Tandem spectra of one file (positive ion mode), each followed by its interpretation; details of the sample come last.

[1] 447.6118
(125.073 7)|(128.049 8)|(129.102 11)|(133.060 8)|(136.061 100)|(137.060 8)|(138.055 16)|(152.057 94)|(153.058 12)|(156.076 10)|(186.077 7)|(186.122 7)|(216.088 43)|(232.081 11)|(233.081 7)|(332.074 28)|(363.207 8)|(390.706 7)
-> By mass alone: 137.060 C8H9O2+, 128.049 C9H6N+. It comes off at 163 s.

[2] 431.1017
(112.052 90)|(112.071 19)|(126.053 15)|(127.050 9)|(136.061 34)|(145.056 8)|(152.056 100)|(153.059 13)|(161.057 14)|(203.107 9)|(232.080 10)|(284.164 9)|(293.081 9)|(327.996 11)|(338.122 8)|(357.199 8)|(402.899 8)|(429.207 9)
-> By mass alone: 127.050 C5H7N2O2+. It comes off at 166 s.

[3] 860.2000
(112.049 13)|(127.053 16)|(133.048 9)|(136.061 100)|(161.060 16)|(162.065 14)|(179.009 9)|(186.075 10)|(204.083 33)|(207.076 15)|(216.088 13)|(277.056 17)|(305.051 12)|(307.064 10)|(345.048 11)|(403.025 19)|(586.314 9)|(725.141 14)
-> By mass alone: 127.053 C10H7+, 112.049 C4H6N3O+. It comes off at 170 s.

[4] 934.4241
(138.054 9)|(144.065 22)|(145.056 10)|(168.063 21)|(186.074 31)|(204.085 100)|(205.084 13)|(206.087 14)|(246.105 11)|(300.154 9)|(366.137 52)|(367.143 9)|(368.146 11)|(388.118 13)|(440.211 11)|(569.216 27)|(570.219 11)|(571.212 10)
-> Tentative composition C43H68NO21+. (p = 0.58). It comes off at 215 s.

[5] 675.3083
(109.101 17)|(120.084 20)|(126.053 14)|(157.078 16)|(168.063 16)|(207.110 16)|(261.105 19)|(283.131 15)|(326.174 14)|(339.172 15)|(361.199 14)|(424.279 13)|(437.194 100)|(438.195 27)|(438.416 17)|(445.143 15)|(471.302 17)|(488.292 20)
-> By mass alone: 109.101 C8H13+. It comes off at 298 s.

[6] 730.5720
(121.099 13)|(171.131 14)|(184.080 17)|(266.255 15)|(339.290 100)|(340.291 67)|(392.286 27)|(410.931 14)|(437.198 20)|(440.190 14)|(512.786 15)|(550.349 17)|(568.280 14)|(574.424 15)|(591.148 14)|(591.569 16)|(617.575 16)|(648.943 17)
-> Likely formula C41H77O7P ([M+NH4]+, ion C41H81NO7P+). It comes off at 330 s.

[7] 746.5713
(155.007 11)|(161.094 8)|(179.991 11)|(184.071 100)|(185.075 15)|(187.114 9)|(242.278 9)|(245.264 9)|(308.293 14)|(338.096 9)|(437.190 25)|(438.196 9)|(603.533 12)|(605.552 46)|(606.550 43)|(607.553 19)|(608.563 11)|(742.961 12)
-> Losses from the precursor: C2H8NO4P to 605.552. It comes off at 331 s.

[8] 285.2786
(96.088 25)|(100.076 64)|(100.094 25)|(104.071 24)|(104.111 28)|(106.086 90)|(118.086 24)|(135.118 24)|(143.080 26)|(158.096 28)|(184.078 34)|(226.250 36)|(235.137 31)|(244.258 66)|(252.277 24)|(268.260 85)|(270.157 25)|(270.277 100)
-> No annotation. It comes off at 352 s.

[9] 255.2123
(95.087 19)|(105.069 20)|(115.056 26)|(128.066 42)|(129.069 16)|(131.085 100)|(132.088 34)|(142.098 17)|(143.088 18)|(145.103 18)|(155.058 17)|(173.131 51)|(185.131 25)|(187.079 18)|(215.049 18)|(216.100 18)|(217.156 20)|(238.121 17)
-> No annotation. It comes off at 401 s.

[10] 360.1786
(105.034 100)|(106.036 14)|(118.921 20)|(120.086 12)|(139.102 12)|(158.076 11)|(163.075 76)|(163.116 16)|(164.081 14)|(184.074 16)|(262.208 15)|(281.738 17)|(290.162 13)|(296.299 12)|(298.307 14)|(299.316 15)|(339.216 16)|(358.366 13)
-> Tentative composition C20H26NO5+. It comes off at 402 s.

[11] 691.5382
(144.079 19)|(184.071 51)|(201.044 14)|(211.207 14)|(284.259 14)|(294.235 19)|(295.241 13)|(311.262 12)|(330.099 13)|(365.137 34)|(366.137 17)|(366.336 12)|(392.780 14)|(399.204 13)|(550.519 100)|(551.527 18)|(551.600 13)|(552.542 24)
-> Losses from the precursor: C2H8NO4P to 550.519. It comes off at 419 s.

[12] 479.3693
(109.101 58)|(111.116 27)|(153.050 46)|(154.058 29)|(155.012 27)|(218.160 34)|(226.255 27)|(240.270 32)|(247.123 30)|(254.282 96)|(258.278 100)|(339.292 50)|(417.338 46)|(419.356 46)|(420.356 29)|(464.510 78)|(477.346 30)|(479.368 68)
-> By mass alone: 111.116 C8H15+, 109.101 C8H13+. It comes off at 552 s.

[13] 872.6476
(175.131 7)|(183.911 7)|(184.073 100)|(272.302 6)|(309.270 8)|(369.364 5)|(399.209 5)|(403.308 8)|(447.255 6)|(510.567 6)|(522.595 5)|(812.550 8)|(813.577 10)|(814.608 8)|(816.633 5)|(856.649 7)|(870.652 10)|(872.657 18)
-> Tentative composition C52H91NO7P+. (p = 0.59). It comes off at 558 s.

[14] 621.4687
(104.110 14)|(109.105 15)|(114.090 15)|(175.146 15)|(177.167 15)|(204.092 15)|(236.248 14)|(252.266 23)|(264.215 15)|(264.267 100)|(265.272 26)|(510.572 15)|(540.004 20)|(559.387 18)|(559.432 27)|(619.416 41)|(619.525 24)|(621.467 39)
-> No confident match or formula. It comes off at 599 s.

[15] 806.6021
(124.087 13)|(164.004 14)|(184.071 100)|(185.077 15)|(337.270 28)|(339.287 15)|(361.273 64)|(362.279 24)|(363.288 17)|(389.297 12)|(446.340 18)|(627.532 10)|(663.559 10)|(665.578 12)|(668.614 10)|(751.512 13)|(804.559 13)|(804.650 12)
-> Tentative composition C47H85NO7P+. (p = 0.68). It comes off at 653 s.

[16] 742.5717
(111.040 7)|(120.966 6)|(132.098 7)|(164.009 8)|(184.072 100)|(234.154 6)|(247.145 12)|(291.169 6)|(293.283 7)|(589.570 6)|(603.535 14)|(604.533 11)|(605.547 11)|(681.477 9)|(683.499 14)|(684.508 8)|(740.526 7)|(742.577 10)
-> Losses from the precursor: C3H9N to 683.499. Likely formula C42H80NO7P ([M+H]+, ion C42H81NO7P+). (p = 0.86). It comes off at 663 s.

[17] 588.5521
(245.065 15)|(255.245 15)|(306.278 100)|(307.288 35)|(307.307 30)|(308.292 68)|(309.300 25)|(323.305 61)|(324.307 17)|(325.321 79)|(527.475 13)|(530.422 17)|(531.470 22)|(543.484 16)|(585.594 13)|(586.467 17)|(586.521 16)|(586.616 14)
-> Tentative composition C38H71N2O2+. The selected precursor is its M+1 isotope peak. (p = 0.58). It comes off at 693 s.

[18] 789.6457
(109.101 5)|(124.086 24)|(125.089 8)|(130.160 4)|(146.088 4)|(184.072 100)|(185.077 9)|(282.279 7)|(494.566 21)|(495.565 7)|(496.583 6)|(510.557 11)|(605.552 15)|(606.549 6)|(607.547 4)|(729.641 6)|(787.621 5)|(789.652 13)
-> A weak lead: PC O-36:2, C44H86NO7P, [M+NH4]+. (p = 0.58). It comes off at 698 s.

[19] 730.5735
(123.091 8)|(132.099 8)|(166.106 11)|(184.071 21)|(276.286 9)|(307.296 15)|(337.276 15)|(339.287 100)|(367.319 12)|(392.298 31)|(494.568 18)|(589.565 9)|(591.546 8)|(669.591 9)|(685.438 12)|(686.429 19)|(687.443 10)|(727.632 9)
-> Tentative composition C41H81NO7P+. (p = 0.84). It comes off at 699 s.

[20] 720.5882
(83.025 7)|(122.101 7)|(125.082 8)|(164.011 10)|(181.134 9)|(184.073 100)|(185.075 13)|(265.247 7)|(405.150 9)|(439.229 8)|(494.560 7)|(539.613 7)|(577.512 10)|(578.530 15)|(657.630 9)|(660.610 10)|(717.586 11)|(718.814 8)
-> Tentative composition C40H83NO7P+. (p = 0.75). It comes off at 712 s.

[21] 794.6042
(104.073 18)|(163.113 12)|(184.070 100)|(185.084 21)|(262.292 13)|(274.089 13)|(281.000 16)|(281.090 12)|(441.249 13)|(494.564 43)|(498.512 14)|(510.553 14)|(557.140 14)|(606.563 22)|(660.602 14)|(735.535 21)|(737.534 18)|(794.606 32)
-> Losses from the precursor: C3H9N to 735.535. Tentative composition C46H85NO7P+. This scan alone may not settle the call. It comes off at 719 s.

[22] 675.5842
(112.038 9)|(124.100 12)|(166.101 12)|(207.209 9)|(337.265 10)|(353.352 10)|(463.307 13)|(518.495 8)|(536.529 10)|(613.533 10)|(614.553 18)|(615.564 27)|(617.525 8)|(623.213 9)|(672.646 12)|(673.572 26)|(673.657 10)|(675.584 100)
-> Losses from the precursor: C2H4O2 to 615.564. It comes off at 774 s.

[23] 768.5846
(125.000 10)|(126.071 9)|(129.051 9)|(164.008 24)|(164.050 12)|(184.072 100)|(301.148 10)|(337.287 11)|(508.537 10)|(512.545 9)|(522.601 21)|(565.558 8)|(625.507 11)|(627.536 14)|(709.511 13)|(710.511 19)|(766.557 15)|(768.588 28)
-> Losses from the precursor: C3H9N to 709.511. Tentative composition C44H83NO7P+. Class: Glycerophospholipids. (p = 0.83). It comes off at 784 s.

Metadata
Sample origin: Homo sapiens
Mass spectrometer: maXis
Treatment: culture in medium at set pH
Dose: pH 6.5
Clinical group: cystic fibrosis
Material: cystic fibrosis sputum
Dataset: WinCF pH Experiment Dec 2015
Repository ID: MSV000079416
